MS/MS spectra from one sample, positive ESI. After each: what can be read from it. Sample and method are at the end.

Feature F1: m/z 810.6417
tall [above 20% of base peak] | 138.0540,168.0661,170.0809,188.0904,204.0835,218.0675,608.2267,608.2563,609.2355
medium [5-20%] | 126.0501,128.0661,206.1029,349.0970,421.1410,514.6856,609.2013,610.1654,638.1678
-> Fragments with one fitting formula: 138.0540 C7H8NO2+. It comes off at 2.1 min.

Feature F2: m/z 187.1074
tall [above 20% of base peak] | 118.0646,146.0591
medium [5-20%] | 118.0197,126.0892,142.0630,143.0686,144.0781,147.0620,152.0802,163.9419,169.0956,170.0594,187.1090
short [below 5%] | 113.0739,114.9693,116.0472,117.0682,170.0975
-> Neutral losses: H2O to 169.0956. Fragments with one fitting formula: 169.0956 C8H13N2O2+. It comes off at 1.9 min.

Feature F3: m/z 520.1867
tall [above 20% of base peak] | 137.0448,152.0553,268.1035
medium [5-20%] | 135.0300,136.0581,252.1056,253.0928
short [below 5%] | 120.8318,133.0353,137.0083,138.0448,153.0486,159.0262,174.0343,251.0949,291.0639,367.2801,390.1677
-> Tentative formulas, best first: C19H30N5O12+, score 0.25. Fragments with one fitting formula: 137.0448 C5H5N4O+. It comes off at 0.6 min.

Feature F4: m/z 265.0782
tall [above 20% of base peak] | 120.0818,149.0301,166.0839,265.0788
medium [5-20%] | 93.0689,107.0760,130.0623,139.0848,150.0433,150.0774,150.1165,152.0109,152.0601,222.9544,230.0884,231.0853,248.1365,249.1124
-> Composition C10H14N2NaO5+; not identified further. This ion alone may not settle the call. It comes off at 0.7 min.

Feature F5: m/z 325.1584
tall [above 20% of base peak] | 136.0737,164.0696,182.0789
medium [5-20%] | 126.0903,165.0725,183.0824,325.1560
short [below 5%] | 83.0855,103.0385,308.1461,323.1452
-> Tentative formulas, best first: C12H25N2O8+, score 0.22. Fragments with one fitting formula: 126.0903 C7H12NO+. It comes off at 3.1 min.

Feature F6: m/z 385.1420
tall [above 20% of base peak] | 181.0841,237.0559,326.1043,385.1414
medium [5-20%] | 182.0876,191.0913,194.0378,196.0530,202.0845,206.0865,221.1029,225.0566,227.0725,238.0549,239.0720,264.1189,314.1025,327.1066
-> Tentative composition C17H25N2O6S+. Estimated probability 0.72. It comes off at 2.3 min.
Fragment ions: 181.0841 = C10H13O3+; 194.0378 = C10H10O2S+•; 196.0530 = C10H12O2S+•; 202.0845 = C12H12NO2+; 221.1029 = C12H15NO3+•; 225.0566 = C11H13O3S+; 227.0725 = C11H15O3S+; 237.0559 = C12H13O3S+; 238.0549 = C14H10N2S+•; 239.0720 = C12H15O3S+; 314.1025 = C14H20NO5S+ (loss of C3H5NO); 326.1043 = C15H20NO5S+ (loss of C2H5NO); 385.1414 = precursor

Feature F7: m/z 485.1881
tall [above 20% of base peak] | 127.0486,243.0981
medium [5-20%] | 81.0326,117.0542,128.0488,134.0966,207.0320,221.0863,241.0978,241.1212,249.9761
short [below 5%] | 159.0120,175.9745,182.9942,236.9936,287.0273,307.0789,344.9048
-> Fragments with one fitting formula: 128.0488 C9H6N+, 127.0486 C5H7N2O2+, 117.0542 C5H9O3+, 81.0326 C5H5O+. It comes off at 1.0 min.

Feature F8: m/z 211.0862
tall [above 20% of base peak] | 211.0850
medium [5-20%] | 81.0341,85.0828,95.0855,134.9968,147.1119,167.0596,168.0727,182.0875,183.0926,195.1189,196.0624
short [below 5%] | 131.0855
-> Tentatively Pyocyanin, C[n+]1c2ccccc2nc2c([O-])cccc21 or a related isomer (C13H10N2O, [M+H]+). It comes off at 2.7 min.

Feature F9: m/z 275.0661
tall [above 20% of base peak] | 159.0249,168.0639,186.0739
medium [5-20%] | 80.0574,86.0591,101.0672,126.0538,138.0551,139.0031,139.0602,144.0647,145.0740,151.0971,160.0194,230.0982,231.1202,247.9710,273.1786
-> Fragments with one fitting formula: 139.0602 C5H7N4O+, 126.0538 C6H8NO2+. It comes off at 0.7 min.

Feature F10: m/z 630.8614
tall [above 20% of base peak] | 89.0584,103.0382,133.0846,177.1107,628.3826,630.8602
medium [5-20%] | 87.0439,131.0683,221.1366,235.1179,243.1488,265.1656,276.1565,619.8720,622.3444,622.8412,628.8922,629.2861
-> Fragments with one fitting formula: 133.0846 C6H13O3+, 103.0382 C4H7O3+, 89.0584 C4H9O2+, 87.0439 C4H7O2+. It comes off at 3.7 min.

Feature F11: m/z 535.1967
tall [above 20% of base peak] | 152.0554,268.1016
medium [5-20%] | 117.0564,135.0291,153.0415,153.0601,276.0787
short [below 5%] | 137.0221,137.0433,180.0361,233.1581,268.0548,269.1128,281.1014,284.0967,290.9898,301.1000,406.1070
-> Tentative composition C20H27N10O8+. This ion alone may not settle the call. Estimated probability 0.69. It comes off at 0.7 min.
Fragment ions: 135.0291 = C5H3N4O+; 137.0221 = C7H5O3+; 152.0554 = C5H6N5O+; 153.0415 = C7H7NO3+•; 233.1581 = C9H21N4O3+; 269.1128 = C13H13N6O+; 281.1014 = C15H13N4O2+

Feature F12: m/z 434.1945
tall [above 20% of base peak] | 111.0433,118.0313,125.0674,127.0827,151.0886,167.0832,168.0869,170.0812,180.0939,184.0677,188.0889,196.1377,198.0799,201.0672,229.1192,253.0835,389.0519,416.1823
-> Neutral losses: H2O to 416.1823. Fragments with one fitting formula: 111.0433 C6H7O2+. It comes off at 0.9 min.

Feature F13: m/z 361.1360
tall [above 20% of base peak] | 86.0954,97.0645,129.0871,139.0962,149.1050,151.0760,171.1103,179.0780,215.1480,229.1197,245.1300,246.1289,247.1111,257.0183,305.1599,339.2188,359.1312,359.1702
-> Fragments with one fitting formula: 139.0962 C6H11N4+, 97.0645 C6H9O+, 86.0954 C5H12N+. It comes off at 2.5 min.

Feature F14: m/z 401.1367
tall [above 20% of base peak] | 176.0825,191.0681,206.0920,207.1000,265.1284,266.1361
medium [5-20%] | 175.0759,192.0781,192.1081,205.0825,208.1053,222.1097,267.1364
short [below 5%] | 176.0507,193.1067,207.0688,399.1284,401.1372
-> Unassigned. It comes off at 2.1 min.

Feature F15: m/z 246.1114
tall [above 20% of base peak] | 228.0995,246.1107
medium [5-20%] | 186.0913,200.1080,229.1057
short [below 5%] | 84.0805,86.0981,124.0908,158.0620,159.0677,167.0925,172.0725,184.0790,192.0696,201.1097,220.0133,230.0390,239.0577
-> Composition C14H16NO3+; not identified further. This scan alone may not settle the call. It comes off at 2.8 min.

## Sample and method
Sample origin: Homo sapiens
Instrument: maXis impact HD
Study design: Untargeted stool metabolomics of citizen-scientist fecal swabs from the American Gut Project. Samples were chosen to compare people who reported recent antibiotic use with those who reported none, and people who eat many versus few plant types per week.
Extract: 90% ethanol-water
Method: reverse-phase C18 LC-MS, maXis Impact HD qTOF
Material: stool (fecal swab)
Study: American Gut Phase 1 - Metabolomics
Repository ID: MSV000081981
